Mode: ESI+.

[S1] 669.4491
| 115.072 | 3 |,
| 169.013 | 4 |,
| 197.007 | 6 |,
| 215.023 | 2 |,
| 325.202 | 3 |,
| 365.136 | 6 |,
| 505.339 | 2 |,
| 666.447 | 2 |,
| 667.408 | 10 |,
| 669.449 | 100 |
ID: The ion is C35H67NaO8P+. This ion alone may not settle the call. Elutes at 8.9 min.

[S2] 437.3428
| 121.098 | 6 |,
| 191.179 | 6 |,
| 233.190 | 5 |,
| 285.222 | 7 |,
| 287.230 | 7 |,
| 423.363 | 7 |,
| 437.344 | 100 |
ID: The ion is C30H45O2+. This scan alone may not settle the call. Elutes at 8.9 min.

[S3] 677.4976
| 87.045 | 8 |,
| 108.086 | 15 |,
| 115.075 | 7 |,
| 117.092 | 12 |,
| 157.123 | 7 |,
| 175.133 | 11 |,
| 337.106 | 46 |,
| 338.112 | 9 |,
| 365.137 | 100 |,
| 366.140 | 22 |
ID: Small ions: 87.045 C4H7O2+. Candidate ion formulas, none certain: C38H70NaO8+ (85% of fragment height). Elutes at 9.0 min.

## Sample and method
Organism: Homo sapiens
Mass spectrometer: maXis
Preparation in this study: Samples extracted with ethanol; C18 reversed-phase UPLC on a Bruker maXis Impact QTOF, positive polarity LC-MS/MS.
Material: skin swab
Clinical group: healthy late preterm infant
Method: C18 RP-UPLC maXis Impact positive mode
Keywords: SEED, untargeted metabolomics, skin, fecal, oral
